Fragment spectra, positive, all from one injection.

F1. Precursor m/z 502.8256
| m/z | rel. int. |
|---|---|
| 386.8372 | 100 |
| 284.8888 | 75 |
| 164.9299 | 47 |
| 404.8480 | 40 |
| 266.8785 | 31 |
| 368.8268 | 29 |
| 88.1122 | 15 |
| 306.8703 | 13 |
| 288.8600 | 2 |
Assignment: Likely inorganic or metal-containing ion. Estimated probability 0.80.

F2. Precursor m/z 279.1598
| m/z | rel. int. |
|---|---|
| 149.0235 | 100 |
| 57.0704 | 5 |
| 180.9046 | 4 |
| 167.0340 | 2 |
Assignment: Tentatively MEHP, CCCCC(CC)COC(=O)c1ccccc1C(=O)O (C16H22O4, [M+H]+). Likely class: Benzene and substituted derivatives. Estimated probability 0.65.
Ranked candidates for C16H22O4 [M+H]+: 0.65 MEHP, CCCCC(CC)COC(=O)c1ccccc1C(=O)O; 0.04 Octyl hydrogen phthalate, CCCCCCCCOC(=O)c1ccccc1C(=O)O; 0.31 not listed
Annotated peaks: 57.0704 = C4H9+; 149.0235 = C8H5O3+ (loss of C8H18O)

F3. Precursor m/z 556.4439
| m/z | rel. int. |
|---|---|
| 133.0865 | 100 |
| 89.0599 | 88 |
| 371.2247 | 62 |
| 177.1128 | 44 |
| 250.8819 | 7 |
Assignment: Likely Octaethylene glycol monododecyl ether, CCCCCCCCCCCCOCCOCCOCCOCCOCCOCCOCCOCCO or a close isomer (C28H58O9, [M+NH4]+). Likely class: Organooxygen compounds. Estimated probability 0.75.
Ranked candidates for C28H58O9 [M+NH4]+: 0.75 Octaethylene glycol monododecyl ether, CCCCCCCCCCCCOCCOCCOCCOCCOCCOCCOCCOCCO; 0.25 not listed
Annotated peaks: 89.0599 = C4H9O2+; 133.0865 = C6H13O3+; 177.1128 = C8H17O4+

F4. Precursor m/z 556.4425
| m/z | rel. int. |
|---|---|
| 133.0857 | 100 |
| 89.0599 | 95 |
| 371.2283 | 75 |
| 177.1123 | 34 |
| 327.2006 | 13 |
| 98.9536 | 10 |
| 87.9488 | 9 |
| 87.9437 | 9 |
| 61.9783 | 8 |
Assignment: Likely Octaethylene glycol monododecyl ether, CCCCCCCCCCCCOCCOCCOCCOCCOCCOCCOCCOCCO or a close isomer (C28H58O9, [M+NH4]+). Estimated probability 0.74.
Ranked candidates for C28H58O9 [M+NH4]+: 0.74 Octaethylene glycol monododecyl ether, CCCCCCCCCCCCOCCOCCOCCOCCOCCOCCOCCOCCO; 0.26 not listed
Annotated peaks: 89.0599 = C4H9O2+; 133.0857 = C6H13O3+; 177.1123 = C8H17O4+; 327.2006 = C14H31O8+; 371.2283 = C16H35O9+ (loss of C12H27N)

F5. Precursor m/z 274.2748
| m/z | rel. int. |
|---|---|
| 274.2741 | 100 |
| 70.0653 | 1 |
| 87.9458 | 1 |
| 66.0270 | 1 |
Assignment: Ion formula probably C16H36NO2+.

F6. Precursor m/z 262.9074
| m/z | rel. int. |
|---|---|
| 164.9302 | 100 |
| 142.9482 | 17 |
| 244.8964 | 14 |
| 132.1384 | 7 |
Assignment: Likely inorganic or metal-containing ion. Estimated probability 0.80.

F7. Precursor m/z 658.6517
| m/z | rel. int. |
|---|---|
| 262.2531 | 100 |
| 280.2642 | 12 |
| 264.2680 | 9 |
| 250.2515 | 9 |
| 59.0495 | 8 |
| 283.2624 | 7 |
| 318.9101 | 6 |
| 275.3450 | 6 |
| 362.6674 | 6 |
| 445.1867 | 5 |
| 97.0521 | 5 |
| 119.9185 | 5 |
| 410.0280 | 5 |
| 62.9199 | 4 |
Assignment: Ion C44H84NO2+, likely [M+H-H2O]+ of C44H85NO3; structure open. Likely class: Sphingolipids. This scan alone may not settle the call. Estimated probability 0.89.
Annotated peaks: 59.0495 = C3H7O+; 262.2531 = C18H32N+; 264.2680 = C18H34N+; 280.2642 = C18H34NO+; 283.2624 = C18H35O2+

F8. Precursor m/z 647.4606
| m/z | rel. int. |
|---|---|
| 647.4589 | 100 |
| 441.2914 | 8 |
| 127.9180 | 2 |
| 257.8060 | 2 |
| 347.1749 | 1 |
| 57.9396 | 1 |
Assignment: Tentatively Irgafos 168, CC(C)(C)c1ccc(OP(Oc2ccc(C(C)(C)C)cc2C(C)(C)C)Oc2ccc(C(C)(C)C)cc2C(C)(C)C)c(C(C)(C)C)c1 (C42H63O3P, [M+H]+). Likely class: Benzene and substituted derivatives. Estimated probability 0.65.
Ranked candidates for C42H63O3P [M+H]+: 0.65 Irgafos 168, CC(C)(C)c1ccc(OP(Oc2ccc(C(C)(C)C)cc2C(C)(C)C)Oc2ccc(C(C)(C)C)cc2C(C)(C)C)c(C(C)(C)C)c1; 0.03 tris(2,4-dibutylphenyl) phosphite, CCCCc1ccc(OP(Oc2ccc(CCCC)cc2CCCC)Oc2ccc(CCCC)cc2CCCC)c(CCCC)c1; 0.32 not listed

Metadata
Sample origin: Homo sapiens
MS platform: Thermo Q Exactive Orbitrap
Preparation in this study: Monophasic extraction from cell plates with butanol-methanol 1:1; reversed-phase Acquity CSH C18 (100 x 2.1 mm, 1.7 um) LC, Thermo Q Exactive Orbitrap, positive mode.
Extract: butanol-methanol 1:1
Material: prostate cancer cells
Genotype: THEM6 knockout 1 (CRISPR)
Strain: 22Rv1
Run details: condition: 22rv1_T6_KO1
Data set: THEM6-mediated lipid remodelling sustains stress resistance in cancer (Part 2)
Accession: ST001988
